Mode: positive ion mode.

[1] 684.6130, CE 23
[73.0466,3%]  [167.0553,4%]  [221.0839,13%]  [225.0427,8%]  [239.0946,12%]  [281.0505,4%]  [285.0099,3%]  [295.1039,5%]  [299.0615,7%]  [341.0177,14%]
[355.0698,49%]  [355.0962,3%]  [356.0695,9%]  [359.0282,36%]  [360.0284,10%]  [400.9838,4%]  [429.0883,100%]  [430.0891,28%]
Reads as siloxane background ion. (p = 0.95) The spectrum may be mixed. tR 16.3 min.

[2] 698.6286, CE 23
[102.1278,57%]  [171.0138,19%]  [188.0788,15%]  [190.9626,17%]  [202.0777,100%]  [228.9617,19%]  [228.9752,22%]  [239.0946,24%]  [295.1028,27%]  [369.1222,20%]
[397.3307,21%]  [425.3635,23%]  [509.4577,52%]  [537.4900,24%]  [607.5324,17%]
Composition C42H84NO6+; not identified further. tR 16.2 min.

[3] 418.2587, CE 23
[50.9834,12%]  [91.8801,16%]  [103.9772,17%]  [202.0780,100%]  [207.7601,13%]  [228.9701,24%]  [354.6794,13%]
Best ion formula, uncertain: C24H36NO5+. This scan alone may not settle the call. (p = 0.83). tR 16.2 min.
Chance of each structure for C24H35NO5 [M+H]+: Decoquinate, CCCCCCCCCCOc1cc2c(O)c(C(=O)OCC)cnc2cc1OCC, p=0.30 | none of these, p=0.70
Peak formulas, by exact mass: 202.0780 C16H10+•

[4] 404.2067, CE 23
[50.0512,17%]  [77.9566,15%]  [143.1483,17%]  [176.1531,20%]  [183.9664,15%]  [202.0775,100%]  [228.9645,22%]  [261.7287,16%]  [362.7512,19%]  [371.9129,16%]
Best ion formula, uncertain: C22H30NO6+. This scan alone may not settle the call. Much of the strong signal is not assigned to this ion. tR 16.1 min.

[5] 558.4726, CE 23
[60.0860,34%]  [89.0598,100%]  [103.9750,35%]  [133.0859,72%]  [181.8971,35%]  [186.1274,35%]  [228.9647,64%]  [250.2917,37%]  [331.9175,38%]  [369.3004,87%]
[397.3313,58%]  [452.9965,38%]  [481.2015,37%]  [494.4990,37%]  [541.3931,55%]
Composition C32H64NO6+; not identified further. This scan alone may not settle the call. tR 16.2 min.

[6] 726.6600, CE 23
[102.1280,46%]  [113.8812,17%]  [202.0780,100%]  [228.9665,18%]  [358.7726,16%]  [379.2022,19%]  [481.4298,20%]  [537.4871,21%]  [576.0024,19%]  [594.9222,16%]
Composition C44H88NO6+; not identified further. This scan alone may not settle the call. tR 16.1 min.

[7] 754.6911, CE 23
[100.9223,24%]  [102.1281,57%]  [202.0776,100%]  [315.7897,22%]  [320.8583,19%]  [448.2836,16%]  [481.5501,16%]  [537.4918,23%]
Composition C46H92NO6+; not identified further. This scan alone may not settle the call. tR 16.1 min.

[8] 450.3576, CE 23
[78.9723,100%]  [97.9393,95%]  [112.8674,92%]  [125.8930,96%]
Best ion formula, uncertain: C27H48NO4+. Much of the strong signal is not assigned to this ion. tR 16.2 min.

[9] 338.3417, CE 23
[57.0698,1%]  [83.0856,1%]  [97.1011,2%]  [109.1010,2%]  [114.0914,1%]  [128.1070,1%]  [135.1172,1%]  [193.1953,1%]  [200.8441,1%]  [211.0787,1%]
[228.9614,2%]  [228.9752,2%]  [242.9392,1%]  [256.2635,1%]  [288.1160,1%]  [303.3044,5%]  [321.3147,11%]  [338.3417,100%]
A weak lead: FA 22:1 amide, C22H43NO, [M+H]+. (p = 0.66). tR 16.4 min.
Peak formulas, by exact mass: 57.0698 C4H9+ | 83.0856 C6H11+ | 97.1011 C7H13+ | 109.1010 C8H13+ | 114.0914 C6H12NO+ | 128.1070 C7H14NO+ | 135.1172 C10H15+ | 193.1953 C14H25+ | 256.2635 C16H34NO+ (loss of C6H10) | 303.3044 C22H39+ (loss of H2O + NH3) | 321.3147 C22H41O+ (loss of NH3) | 338.3417 C22H44NO+ (precursor)

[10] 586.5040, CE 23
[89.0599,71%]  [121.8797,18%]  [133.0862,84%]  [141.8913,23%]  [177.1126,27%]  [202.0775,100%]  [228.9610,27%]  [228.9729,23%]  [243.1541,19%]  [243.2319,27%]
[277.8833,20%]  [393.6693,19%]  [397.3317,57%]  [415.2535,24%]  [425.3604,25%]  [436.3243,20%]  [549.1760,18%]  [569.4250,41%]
Composition C34H68NO6+; not identified further. This scan alone may not settle the call. tR 16.4 min.

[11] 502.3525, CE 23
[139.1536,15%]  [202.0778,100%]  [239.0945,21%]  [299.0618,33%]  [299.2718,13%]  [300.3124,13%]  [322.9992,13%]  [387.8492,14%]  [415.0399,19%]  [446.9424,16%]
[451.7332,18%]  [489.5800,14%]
Best ion formula, uncertain: C30H48NO5+. This scan alone may not settle the call. tR 16.1 min.

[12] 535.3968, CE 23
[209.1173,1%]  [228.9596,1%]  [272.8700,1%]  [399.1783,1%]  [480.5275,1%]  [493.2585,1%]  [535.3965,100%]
Composition C30H56NaO6+; not identified further. This ion alone may not settle the call. tR 16.2 min.

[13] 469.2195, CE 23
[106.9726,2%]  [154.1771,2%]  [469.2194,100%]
Best ion formula, uncertain: C25H34NaO7+. This scan alone may not settle the call. tR 16.3 min.

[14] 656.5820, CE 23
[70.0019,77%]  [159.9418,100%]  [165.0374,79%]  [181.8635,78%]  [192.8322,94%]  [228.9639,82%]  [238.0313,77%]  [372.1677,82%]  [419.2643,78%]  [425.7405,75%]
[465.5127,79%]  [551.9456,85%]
Best ion formula, uncertain: C39H78NO6+. This scan alone may not settle the call. Much of the strong signal is not assigned to this ion. tR 16.3 min.

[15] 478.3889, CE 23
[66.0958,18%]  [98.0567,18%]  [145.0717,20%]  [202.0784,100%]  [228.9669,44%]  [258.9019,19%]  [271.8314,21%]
Best ion formula, uncertain: C29H52NO4+. Much of the strong signal is not assigned to this ion. The spectrum may be mixed. tR 16.2 min.

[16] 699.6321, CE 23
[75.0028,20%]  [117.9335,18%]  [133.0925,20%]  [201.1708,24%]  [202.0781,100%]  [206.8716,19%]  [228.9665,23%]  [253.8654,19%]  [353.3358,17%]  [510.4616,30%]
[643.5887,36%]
Composition C42H84NO6+; not identified further. What was isolated is the M+1 isotope of that ion. tR 16.2 min.

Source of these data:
Source: Homo sapiens
Instrument: Thermo Orbitrap Exploris 240
Sample: treatment: HCMV infection (TB40/E-GFP); strain: HFF-hTERT fibroblasts; material: cultured fibroblast cells; time: 24 hours post infection; chromatography: Reversed phase; Phenomenex Kinetex C18 (100 x 2.1mm,2.6um)
Title: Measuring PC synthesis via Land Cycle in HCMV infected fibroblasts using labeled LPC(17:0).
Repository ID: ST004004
